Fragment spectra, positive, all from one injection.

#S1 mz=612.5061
{612.5078, 10.7 C32H70NO9+ precursor; 567.4570, 4.0; 533.3244, 4.1; 371.2338, 3.4; 312.2979, 9.9; 311.2997, 5.5; 285.2836, 4.0; 283.1785, 4.1; 177.1123, 18.4; 165.0930, 3.1; 149.0984, 3.8; 133.0860, 56.7; 117.0913, 12.1 C6H13O2+; 111.1186, 4.5; 110.0715, 7.3; 107.0871, 4.1; 101.0612, 3.7; 99.1180, 3.1; 97.1017, 7.9 C7H13+; 95.0870, 4.2; 93.0709, 3.1; 89.0602, 100.0; 87.0930, 3.6; 87.0446, 13.1 C4H7O2+; 85.1018, 20.9 C6H13+; 85.0766, 7.2; 83.0870, 5.4; 81.0713, 4.6}
What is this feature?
C32H70NO9+; most likely C32H66O9 as [M+NH4]+. No structure assigned. Class: Organooxygen compounds. This scan alone may not settle the call. It comes off at 365 s.
Structure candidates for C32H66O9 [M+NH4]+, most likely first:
  CCCCCCCCCCCCCCCCOCCOCCOCCOCCOCCOCCOCCOCCO (0.43)
  other (0.57)

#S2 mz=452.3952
{447.3538, 2.1; 437.3567, 4.5; 436.3700, 5.0; 435.3683, 16.5 C24H51O6+ (NH3 lost); 413.2737, 2.7; 285.2833, 2.9; 283.1755, 4.7; 243.2352, 2.0; 239.1487, 19.7 C10H23O6+; 195.1230, 3.9; 177.1121, 13.7; 151.0966, 3.9; 134.0910, 4.2; 133.0860, 55.2; 117.0926, 2.9; 111.1183, 2.7; 109.1027, 2.0; 107.0707, 3.3; 99.1183, 2.4; 97.1016, 4.5 C7H13+; 95.0860, 3.4; 90.0645, 3.4; 89.0602, 100.0; 87.0455, 6.1; 85.1017, 17.7 C6H13+; 83.0862, 4.4 C6H11+; 81.0713, 2.9}
Identity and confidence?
[M+NH4]+ of C24H50O6; a weak lead is CCCCCCCCCCCCCCOCCOCCOCCOCCOCCO or something close to it. It comes off at 363 s.
Structure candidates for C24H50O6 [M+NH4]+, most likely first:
  CCCCCCCCCCCCCCOCCOCCOCCOCCOCCO (0.54)
  other (0.46)

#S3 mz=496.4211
{480.3977, 5.9; 479.3947, 13.0 C26H55O7+ (NH3 lost); 447.3458, 2.8; 285.2788, 5.7; 283.1749, 13.7 C12H27O7+; 239.1483, 2.8; 195.1224, 2.5; 177.1121, 16.5; 134.0892, 3.2; 133.0860, 53.6; 117.0913, 3.9; 111.1172, 2.8; 107.0707, 2.3; 99.0922, 2.4; 97.1016, 5.0 C7H13+; 90.0635, 4.4; 89.0602, 100.0; 87.0446, 4.5 C4H7O2+; 85.1017, 18.2 C6H13+; 83.0861, 4.1 C6H11+}
Annotation?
[M+NH4]+ of C26H54O7; a weak lead is 3,6,9,12,15,18-Hexaoxadotriacontan-1-ol, CCCCCCCCCCCCCCOCCOCCOCCOCCOCCOCCO or something close to it. Class: Organooxygen compounds. It comes off at 363 s.
Structure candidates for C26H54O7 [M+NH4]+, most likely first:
  3,6,9,12,15,18-Hexaoxadotriacontan-1-ol, CCCCCCCCCCCCCCOCCOCCOCCOCCOCCOCCO (0.59)
  other (0.41)

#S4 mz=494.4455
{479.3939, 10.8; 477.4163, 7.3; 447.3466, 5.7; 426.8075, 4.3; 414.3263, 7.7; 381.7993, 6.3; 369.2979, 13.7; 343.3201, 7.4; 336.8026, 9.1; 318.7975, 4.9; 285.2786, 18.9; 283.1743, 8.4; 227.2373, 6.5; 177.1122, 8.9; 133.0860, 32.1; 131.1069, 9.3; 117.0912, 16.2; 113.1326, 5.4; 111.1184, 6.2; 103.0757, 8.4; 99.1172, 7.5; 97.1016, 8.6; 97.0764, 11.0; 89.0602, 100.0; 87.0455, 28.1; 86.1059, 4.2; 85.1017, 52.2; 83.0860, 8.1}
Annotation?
Fragments with one fitting formula: 131.1069 C7H15O2+, 117.0912 C6H13O2+, 113.1326 C8H17+, 103.0757 C5H11O2+, 99.1172 C7H15+, 97.1016 C7H13+, 97.0764 C5H9N2+, 89.0602 C4H9O2+, 85.1017 C6H13+, 83.0860 C6H11+. Possible markers: 89.0602 (polyethylene glycol unit). It comes off at 366 s.

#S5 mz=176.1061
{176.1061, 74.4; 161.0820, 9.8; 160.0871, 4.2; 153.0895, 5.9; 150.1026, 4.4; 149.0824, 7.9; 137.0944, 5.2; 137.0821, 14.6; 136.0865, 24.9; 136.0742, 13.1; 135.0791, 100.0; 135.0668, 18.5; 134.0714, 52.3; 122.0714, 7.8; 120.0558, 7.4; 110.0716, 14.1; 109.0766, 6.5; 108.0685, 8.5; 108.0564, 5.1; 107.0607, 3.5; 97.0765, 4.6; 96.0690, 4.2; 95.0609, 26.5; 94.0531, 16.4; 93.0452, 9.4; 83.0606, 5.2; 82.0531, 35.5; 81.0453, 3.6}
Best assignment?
Best ion formula, uncertain: C11H14NO+. This spectrum alone may not be enough to confirm it. It comes off at 366 s.

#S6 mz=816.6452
{721.5070, 81.9; 447.3487, 6.8 C28H47O4+; 343.3271, 4.1; 299.2989, 5.1; 211.2451, 4.3; 177.1124, 14.9 C8H17O4+; 175.1333, 6.8 C9H19O3+; 173.1194, 4.2; 161.1192, 5.2; 133.0860, 42.1; 131.1086, 4.3; 131.0718, 4.1; 125.0001, 6.8; 117.0913, 43.5 C6H13O2+; 115.0757, 15.4 C6H11O2+; 113.1341, 4.8; 113.0612, 4.5; 111.1172, 6.3 C8H15+; 110.0719, 7.6; 99.1173, 7.4 C7H15+; 99.0820, 4.7; 97.1017, 12.4 C7H13+; 90.0644, 5.2; 89.0603, 100.0 C4H9O2+; 87.0446, 29.1 C4H7O2+; 85.1017, 42.7 C6H13+; 85.0773, 4.4; 83.0861, 10.7 C6H11+}
Which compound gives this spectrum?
C42H90NO13+; most likely C42H86O13 as [M+NH4]+. No structure assigned. It comes off at 365 s.
Structure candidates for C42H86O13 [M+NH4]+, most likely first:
  CCCCCCCCCCCCOCC(C)OCC(C)OCC(C)OCC(C)OCC(C)OCC(C)OCCOCCOCCOCCOCCOCCO (0.09)
  CCCCCCCCCCCCCCCCCCOCCOCCOCCOCCOCCOCCOCCOCCOCCOCCOCCOCCO (0.03)
  other (0.88)

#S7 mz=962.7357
{448.3528, 3.6; 447.3567, 11.2; 231.1978, 4.5; 221.1398, 3.6; 177.1150, 15.2 C11H15NO+•; 175.1352, 10.9 C12H17N+•; 175.0989, 3.7; 174.1597, 4.5; 173.1537, 61.3 C10H21O2+; 173.1199, 3.1; 161.1192, 5.0; 133.0876, 46.7; 131.0715, 5.1; 125.0010, 3.7; 118.0955, 3.5; 117.0912, 75.3 C6H13O2+; 115.1121, 41.8 C7H15O+; 115.0771, 15.5; 113.0606, 4.1 C6H9O2+; 101.0976, 5.6; 99.1180, 4.7; 99.0812, 3.2; 97.1025, 11.1; 90.0640, 3.0; 89.0602, 100.0 C4H9O2+; 87.0446, 28.2 C4H7O2+; 85.1018, 43.8 C6H13+; 83.0867, 9.2}
What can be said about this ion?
Best ion formula, uncertain: C49H104NO16+. It comes off at 367 s.

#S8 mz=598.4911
{582.4807, 2.4; 581.4628, 4.9 C31H65O9+ (NH3 lost); 447.3492, 4.1; 371.2266, 5.7 C16H35O9+; 343.3263, 3.0; 327.2076, 2.4; 299.2996, 3.7; 221.1386, 4.1; 177.1121, 21.2; 134.0913, 3.1; 133.0860, 56.4; 131.0719, 2.6; 117.0913, 12.9 C6H13O2+; 112.0875, 7.8; 111.1185, 4.1; 101.0601, 4.2 C5H9O2+; 99.1183, 3.1; 97.1016, 6.9 C7H13+; 97.0664, 2.4; 95.0869, 2.5; 93.0712, 2.5; 90.0646, 4.7; 89.0602, 100.0; 87.0455, 14.1; 85.1018, 19.5 C6H13+; 85.0765, 9.9; 83.0870, 5.2; 81.0713, 3.5}
What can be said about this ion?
[M+NH4]+ of C31H64O9; a weak lead is CCCCCCCCCCCCCCCOCCOCCOCCOCCOCCOCCOCCOCCO or something close to it. Class: Organooxygen compounds. It comes off at 360 s.
Structure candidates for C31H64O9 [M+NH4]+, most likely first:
  CCCCCCCCCCCCCCCOCCOCCOCCOCCOCCOCCOCCOCCO (0.66)
  other (0.34)

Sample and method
Source given for the study: Homo sapiens
Instrument: Q Exactive
Study design: Swabs were taken from the skin of three volunteers and from surfaces of a car to map the chemistry of human habitats. The design compares body sites and car surfaces, with blanks as controls.
Preparation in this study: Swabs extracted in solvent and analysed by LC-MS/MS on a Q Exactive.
Material: car surface swab
Dataset: MS Group 3 through 3
Accession: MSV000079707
